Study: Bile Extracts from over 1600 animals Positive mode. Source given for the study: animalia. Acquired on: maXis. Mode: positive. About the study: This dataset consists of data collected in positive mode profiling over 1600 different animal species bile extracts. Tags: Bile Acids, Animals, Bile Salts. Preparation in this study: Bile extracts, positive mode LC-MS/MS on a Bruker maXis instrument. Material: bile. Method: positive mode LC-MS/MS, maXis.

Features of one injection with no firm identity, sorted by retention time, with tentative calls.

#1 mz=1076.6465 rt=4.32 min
strong (>30%): 166.052 [C5H12NO3S+] 394.273 412.282 577.334 595.347 613.350 614.355
medium (5-30%): 223.073 559.319 594.380
-> Tentative composition C54H98N3O14S2+. This ion alone may not settle the call.

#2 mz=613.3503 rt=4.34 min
strong (>30%): 166.052 [C5H12NO3S+] 223.074 337.250 394.272
medium (5-30%): 159.076 229.158 [C16H21O+] 319.238 338.253 395.276 412.285
-> Tentative composition C29H54N2NaO8S+. This ion alone may not settle the call.

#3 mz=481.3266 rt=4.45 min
strong (>30%): 158.080 [C7H12NO3+] 317.225 [C24H29+] 335.236 [C24H31O+] 353.246 [C24H33O2+] 410.269 [C26H36NO3+] 428.278 [C26H38NO4+]
medium (5-30%): 227.143 [C16H19O+] 336.239 411.271 429.280
-> Tentatively 7-oxo-glycodeoxycholate, CC(CCC(=O)NCC(=O)O)C1CCC2C3C(=O)CC4CC(O)CCC4(C)C3CC(O)C12C (C26H41NO6, [M+NH4]+).
Ranked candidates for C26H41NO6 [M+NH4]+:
- 64% 7-oxo-glycodeoxycholate, CC(CCC(=O)NCC(=O)O)C1CCC2C3C(=O)CC4CC(O)CCC4(C)C3CC(O)C12C
- 36% none of these

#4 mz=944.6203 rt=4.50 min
strong (>30%): 410.267 [C26H36NO3+] 428.277 [C26H38NO4+] 446.288 464.298 [C26H42NO6+]
medium (5-30%): 335.235 [C24H31O+] 411.271 429.281 447.292 465.303 481.325
-> C52H86N3O12+; most likely C26H41NO6 as [2M+NH4]+. No structure assigned. This ion alone may not settle the call.

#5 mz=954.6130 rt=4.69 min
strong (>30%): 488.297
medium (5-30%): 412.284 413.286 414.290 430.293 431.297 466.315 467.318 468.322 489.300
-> Tentative composition C52H86N2NaO12+. The selected precursor is its M+1 isotope peak.

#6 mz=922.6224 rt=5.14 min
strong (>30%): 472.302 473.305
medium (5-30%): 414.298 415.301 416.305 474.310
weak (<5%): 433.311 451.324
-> Tentative composition C52H86N2NaO10+. The selected precursor is its M+1 isotope peak.

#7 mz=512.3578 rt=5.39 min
strong (>30%): 337.250 441.298 [C28H41O4+] 442.303
medium (5-30%): 199.147 [C15H19+] 213.162 [C16H21+] 227.143 [C16H19O+] 319.240 338.253 355.262 459.306 [C28H43O5+]
-> Tentatively CCOC(=O)COC(=O)CCC(C)C1CCC2C3C(O)CC4CC(O)CCC4(C)C3CC(O)C12C or a related isomer (C28H46O7, [M+NH4]+). Class: Steroids and steroid derivatives.
Ranked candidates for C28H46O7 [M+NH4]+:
- 32% CCOC(=O)COC(=O)CCC(C)C1CCC2C3C(O)CC4CC(O)CCC4(C)C3CC(O)C12C
- 4% CC(CCCOC(=O)CCC(=O)O)C1CCC2C3C(O)CC4CC(O)CCC4(C)C3CC(O)C12C
- 64% none of these

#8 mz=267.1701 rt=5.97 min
strong (>30%): 98.983 [H4O4P+]
medium (5-30%): 115.007 131.087 147.116 [C11H15+] 169.104 173.127 193.122 205.078 211.141 249.141
-> C12H28O4P+; most likely C12H27O4P as [M+H]+. No structure assigned. Class: Organic phosphoric acids and derivatives. This scan alone may not settle the call.
Ranked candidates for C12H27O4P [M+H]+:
- 7% Tributyl phosphate, CCCCOP(=O)(OCCCC)OCCCC
- 3% Triisobutyl phosphate, CC(C)COP(=O)(OCC(C)C)OCC(C)C
- 90% none of these

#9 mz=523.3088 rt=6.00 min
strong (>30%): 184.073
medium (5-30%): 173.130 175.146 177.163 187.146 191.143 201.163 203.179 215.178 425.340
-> No formula scored well. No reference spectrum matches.

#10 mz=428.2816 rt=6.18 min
strong (>30%): 166.053 [C5H12NO3S+] 364.281 [C22H38NO3+]
medium (5-30%): 121.099 [C9H13+] 147.116 [C11H15+] 149.025 [C5H9O3S+] 227.144 318.277 [C21H36NO+] 337.247 365.281 412.283
-> C23H42NO4S+; most likely C23H41NO4S as [M+H]+. No structure assigned. This scan alone may not settle the call.

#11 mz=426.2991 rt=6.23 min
strong (>30%): 120.079 [C8H10N+] 166.086 [C9H12NO2+]
medium (5-30%): 95.084 [C7H11+] 105.068 [C8H9+] 121.084 121.099 145.097 149.135 167.087 187.148 [C14H19+]
-> C27H40NO3+; most likely C27H39NO3 as [M+H]+. No structure assigned. Class: Carboxylic acids and derivatives.

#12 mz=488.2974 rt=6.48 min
strong (>30%): 488.295 [C26H43NNaO6+ precursor]
medium (5-30%): 413.265 470.280 [C26H41NNaO5+]
weak (<5%): 173.128 185.128 414.271 471.290 485.318 486.280 486.320
-> C26H43NNaO6+; most likely C26H43NO6 as [M+Na]+. No structure assigned. Class: Steroids and steroid derivatives.
Ranked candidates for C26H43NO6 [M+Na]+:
- 6% glycohyocholic acid, CC(CCC(=O)NCC(=O)O)C1CCC2C3C(O)C(O)C4CC(O)CCC4(C)C3CCC12C
- 4% CC(CCC(=O)NCC(=O)O)C1CCC2C3(O)CCC4CC(O)CCC4(C)C3CC(O)C12C
- 4% CC(CCC(=O)NCC(=O)O)C1CCC2C3CC(O)C4CC(O)CCC4(C)C3CC(O)C12C
- 3% CC(CCC(=O)NCC(=O)O)C1CCC2C3CC(O)C4(O)CC(O)CCC4(C)C3CCC12C
- 3% CC(CCC(=O)O)C1CCC2C3C(O)CC4CC(OC(=O)CN)CCC4(C)C3CC(O)C12C
- 80% none of these

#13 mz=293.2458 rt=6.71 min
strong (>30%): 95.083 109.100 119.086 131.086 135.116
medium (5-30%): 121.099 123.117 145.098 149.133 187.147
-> Ion formula C19H33O2+; adduct and structure open. This scan alone may not settle the call. Much of the strong signal is not assigned to this ion.

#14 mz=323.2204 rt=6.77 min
strong (>30%): 165.090 [C10H13O2+] 193.120 [C12H17O2+]
medium (5-30%): 166.092 177.127 [C12H17O+] 194.124 245.189 [C17H25O+] 289.226
weak (<5%): 125.096 [C8H13O+] 151.110 [C10H15O+] 181.118
-> C19H31O4+; most likely C19H30O4 as [M+H]+. No structure assigned.

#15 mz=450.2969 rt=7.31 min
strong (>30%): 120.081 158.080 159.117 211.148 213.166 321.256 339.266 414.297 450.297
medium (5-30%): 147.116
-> Neutral losses: C5H7NO3 to 321.256. No formula scored well. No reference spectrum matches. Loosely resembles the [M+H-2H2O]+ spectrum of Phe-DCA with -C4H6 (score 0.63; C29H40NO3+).

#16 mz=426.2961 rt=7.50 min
strong (>30%): 188.067 [C9H11NNaO2+] 426.296 [C25H41NNaO3+ precursor]
medium (5-30%): 120.078 [C6H11NNa+] 166.086 [C9H12NO2+] 187.147 [C14H19+] 201.163 [C15H21+] 247.172 273.181
weak (<5%): 95.079 145.095
-> Tentatively Phe-C16:0, CCCCCCCCCCCCCCCC(=O)NC(Cc1ccccc1)C(=O)O or a related isomer (C25H41NO3, [M+Na]+). This ion alone may not settle the call.

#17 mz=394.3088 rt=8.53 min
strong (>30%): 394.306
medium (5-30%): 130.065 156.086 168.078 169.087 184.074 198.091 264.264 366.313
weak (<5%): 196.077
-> Neutral losses: CO to 366.313. Low-mass fragments fit 130.065 C9H8N+. No formula scored well. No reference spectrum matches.

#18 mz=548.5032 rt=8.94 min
strong (>30%): 250.252 [C17H32N+]
medium (5-30%): 238.252 [C16H32N+] 251.252 262.247 264.270 268.267 411.304 483.284 531.497 532.541
-> Tentatively the lipid Cer 35:3;O2 (C35H65NO3, [M+H]+).

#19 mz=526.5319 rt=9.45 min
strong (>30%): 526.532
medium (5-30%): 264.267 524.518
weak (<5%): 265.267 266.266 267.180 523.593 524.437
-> Ranked ion formulas (unconfirmed): C37H68N+ (score 0.42, explains 52%). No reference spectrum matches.

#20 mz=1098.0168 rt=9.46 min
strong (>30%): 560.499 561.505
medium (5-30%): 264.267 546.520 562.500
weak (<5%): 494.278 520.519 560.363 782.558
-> Ion formula C68H134N2NaO6+; adduct and structure open. This ion alone may not settle the call. Much of the strong signal is not assigned to this ion.

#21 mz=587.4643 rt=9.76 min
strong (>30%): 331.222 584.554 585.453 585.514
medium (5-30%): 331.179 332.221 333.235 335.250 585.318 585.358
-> Tentative composition C35H64NaO5+. This scan alone may not settle the call.

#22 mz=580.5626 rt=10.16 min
strong (>30%): 278.281 [C19H36N+]
medium (5-30%): 210.108 266.283 [C18H36N+] 279.285 296.290 [C19H38NO+] 510.276
weak (<5%): 297.298
-> Tentatively the lipid Cer 37:1;O2 (C37H73NO3, [M+H]+).

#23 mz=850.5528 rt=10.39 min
strong (>30%): 146.981 [C2H5NaO4P+] 599.500 723.492 782.570 783.567
medium (5-30%): 510.280 577.521 600.512 724.493 784.573
-> Tentative composition C45H82NNaO10P+. This ion alone may not settle the call.

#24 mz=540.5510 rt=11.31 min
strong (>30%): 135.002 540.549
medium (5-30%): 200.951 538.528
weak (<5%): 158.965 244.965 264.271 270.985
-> Likely inorganic or metal-containing ion.

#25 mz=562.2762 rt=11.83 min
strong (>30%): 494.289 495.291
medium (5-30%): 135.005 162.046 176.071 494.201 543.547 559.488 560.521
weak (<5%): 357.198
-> No formula scored well. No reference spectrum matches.
